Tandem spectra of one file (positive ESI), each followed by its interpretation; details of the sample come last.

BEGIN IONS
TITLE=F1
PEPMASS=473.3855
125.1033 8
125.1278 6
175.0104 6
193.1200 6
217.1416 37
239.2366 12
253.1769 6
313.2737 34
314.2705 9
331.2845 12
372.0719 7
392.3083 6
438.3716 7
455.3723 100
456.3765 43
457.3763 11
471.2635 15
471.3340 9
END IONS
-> Tentative composition C27H53O6+. RT 7.9 min.
Peak formulas, by exact mass: 455.3723 C27H51O5+; 331.2845 C19H39O4+; 313.2737 C19H37O3+; 253.1769 C15H25O3+; 239.2366 C16H31O+; 217.1416 C11H21O4+; 193.1200 C12H17O2+

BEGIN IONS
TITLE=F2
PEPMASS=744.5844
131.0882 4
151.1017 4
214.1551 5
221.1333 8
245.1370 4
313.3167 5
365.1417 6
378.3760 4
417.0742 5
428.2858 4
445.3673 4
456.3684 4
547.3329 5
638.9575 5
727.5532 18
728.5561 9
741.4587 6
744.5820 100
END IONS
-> Composition C38H82NO12+; not identified further. This scan alone may not settle the call. RT 7.9 min.

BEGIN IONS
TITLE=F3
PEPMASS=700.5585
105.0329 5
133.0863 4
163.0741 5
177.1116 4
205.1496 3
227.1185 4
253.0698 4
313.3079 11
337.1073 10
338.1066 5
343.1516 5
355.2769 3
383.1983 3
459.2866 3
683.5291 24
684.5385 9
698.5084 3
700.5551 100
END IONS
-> Tentative composition C36H78NO11+. This scan alone may not settle the call. RT 7.9 min.

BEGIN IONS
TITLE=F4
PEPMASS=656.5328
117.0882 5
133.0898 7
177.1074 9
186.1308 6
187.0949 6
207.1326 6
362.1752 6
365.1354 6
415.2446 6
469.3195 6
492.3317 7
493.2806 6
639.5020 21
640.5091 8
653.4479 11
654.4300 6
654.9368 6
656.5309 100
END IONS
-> Tentative composition C34H74NO10+. This scan alone may not settle the call. RT 7.9 min.

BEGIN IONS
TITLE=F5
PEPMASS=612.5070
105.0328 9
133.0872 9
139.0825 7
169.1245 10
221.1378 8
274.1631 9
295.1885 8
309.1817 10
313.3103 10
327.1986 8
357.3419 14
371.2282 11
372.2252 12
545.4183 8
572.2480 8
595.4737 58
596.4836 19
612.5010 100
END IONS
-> Tentative composition C32H70NO9+. This scan alone may not settle the call. RT 8.0 min.

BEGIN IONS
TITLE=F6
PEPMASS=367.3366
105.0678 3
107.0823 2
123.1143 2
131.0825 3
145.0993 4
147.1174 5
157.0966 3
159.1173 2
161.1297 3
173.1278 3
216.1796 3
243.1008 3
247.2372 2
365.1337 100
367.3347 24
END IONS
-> Tentative composition C27H43+. This scan alone may not settle the call. Much of the strong signal is not assigned to this ion. RT 8.0 min.

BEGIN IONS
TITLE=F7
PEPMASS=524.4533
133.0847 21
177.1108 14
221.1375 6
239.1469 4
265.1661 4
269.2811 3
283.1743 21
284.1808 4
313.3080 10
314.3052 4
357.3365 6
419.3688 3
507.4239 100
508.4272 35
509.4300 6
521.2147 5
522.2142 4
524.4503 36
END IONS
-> Tentatively CCCCCCCCCCCCCCCCOCCOCCOCCOCCOCCOCCO or a related isomer (C28H58O7, [M+NH4]+). Confidence 0.51. RT 8.0 min.
Peak formulas, by exact mass: 524.4503 C28H62NO7+ precursor; 507.4239 C28H59O7+; 283.1743 C12H27O7+; 239.1469 C10H23O6+
Ranked candidates for C28H58O7 [M+NH4]+: CCCCCCCCCCCCCCCCOCCOCCOCCOCCOCCOCCO, p=51%; none of these, p=49%

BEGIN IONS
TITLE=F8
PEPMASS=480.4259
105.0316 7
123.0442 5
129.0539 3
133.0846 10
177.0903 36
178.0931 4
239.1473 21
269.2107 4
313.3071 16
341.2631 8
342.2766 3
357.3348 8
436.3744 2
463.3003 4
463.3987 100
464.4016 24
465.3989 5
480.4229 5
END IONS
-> Tentative composition C26H58NO6+. Confidence 0.71. RT 8.0 min.
Peak formulas, by exact mass: 480.4229 C26H58NO6+ precursor; 463.3987 C26H55O6+; 239.1473 C10H23O6+; 123.0442 C7H7O2+; 105.0316 C7H5O+
Ranked candidates for C26H54O6 [M+NH4]+: 2-[2-[2-[2-(2-hexadecoxyethoxy)ethoxy]ethoxy]ethoxy]ethanol, CCCCCCCCCCCCCCCCOCCOCCOCCOCCOCCO, p=50%; none of these, p=50%

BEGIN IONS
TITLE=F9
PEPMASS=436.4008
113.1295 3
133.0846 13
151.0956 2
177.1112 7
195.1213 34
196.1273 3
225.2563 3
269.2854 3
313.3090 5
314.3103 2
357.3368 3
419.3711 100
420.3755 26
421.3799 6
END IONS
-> Tentatively 2-[2-[2-(2-hexadecoxyethoxy)ethoxy]ethoxy]ethanol, CCCCCCCCCCCCCCCCOCCOCCOCCOCCO or a related isomer (C24H50O5, [M+NH4]+). Confidence 0.54. RT 8.0 min.
Peak formulas, by exact mass: 419.3711 C24H51O5+; 195.1213 C8H19O5+
Ranked candidates for C24H50O5 [M+NH4]+: 2-[2-[2-(2-hexadecoxyethoxy)ethoxy]ethoxy]ethanol, CCCCCCCCCCCCCCCCOCCOCCOCCOCCO, p=54%; none of these, p=46%

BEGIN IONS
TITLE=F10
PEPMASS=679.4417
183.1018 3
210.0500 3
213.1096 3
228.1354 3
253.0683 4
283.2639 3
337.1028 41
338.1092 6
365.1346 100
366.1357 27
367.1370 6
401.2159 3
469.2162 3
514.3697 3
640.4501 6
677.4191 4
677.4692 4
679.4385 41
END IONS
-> Tentative composition C36H64NaO10+. This ion alone may not settle the call. Confidence 0.53. RT 8.1 min.

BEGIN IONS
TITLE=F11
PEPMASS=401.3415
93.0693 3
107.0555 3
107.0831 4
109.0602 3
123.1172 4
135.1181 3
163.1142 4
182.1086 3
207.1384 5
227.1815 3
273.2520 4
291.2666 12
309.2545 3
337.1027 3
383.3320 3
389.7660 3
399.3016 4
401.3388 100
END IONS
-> Composition C27H45O2+; not identified further. RT 8.2 min.

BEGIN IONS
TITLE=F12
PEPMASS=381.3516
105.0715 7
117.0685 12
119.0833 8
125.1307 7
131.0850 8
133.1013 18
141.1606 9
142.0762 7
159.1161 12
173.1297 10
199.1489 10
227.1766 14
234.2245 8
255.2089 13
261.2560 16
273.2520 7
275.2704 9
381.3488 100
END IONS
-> Tentative composition C28H45+. This scan alone may not settle the call. Confidence 0.74. RT 8.2 min.
Peak formulas, by exact mass: 381.3488 C28H45+ precursor; 275.2704 C20H35+; 261.2560 C19H33+; 255.2089 C19H27+; 227.1766 C17H23+; 199.1489 C15H19+; 173.1297 C13H17+; 159.1161 C12H15+; 133.1013 C10H13+; 131.0850 C10H11+; 125.1307 C9H17+; 119.0833 C9H11+; 117.0685 C9H9+
Ranked candidates for C28H44 [M+H]+: C=C(CCC(C)C1CCC2C3CC=C4C=CCCC4(C)C3CCC12C)C(C)C, p=9%; CC(C)C(C)CCC(C)C1CCC2C3C=CC4=CC=CCC4(C)C3CCC12C, p=3%; CC(C)CCCC(C)C1CCC2C3=CC=C4C=CCCC4(C)C3(C)CCC21C, p=3%; none of these, p=85%

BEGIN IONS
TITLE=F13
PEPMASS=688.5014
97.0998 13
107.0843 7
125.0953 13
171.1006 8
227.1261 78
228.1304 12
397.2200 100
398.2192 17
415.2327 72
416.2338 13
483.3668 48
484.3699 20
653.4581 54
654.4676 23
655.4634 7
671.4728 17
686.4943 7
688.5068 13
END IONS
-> Composition C37H70NO10+; not identified further. Confidence 0.96. RT 8.3 min.
Peak formulas, by exact mass: 671.4728 C37H67O10+; 653.4581 C37H65O9+; 483.3668 C28H51O6+; 415.2327 C21H35O8+; 227.1261 C12H19O4+; 171.1006 C9H15O3+; 125.0953 C8H13O+; 107.0843 C8H11+; 97.0998 C7H13+

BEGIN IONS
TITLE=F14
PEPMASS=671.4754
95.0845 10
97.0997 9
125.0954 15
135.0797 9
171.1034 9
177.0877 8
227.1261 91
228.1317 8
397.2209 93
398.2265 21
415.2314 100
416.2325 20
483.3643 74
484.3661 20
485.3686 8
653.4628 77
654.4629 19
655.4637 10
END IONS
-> Tentative composition C37H67O10+. RT 8.3 min.
Peak formulas, by exact mass: 653.4628 C37H65O9+; 483.3643 C28H51O6+; 415.2314 C21H35O8+; 397.2209 C21H33O7+; 227.1261 C12H19O4+; 135.0797 C9H11O+; 125.0954 C8H13O+; 97.0997 C7H13+; 95.0845 C7H11+

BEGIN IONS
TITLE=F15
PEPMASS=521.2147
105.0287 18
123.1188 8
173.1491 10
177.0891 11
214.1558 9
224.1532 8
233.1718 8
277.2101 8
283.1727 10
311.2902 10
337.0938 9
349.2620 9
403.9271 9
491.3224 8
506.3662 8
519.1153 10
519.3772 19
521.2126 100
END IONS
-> Tentative composition C28H34NaO8+. This ion alone may not settle the call. RT 8.3 min.

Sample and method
Species: Homo sapiens
MS platform: maXis
Material: skin swab
Title: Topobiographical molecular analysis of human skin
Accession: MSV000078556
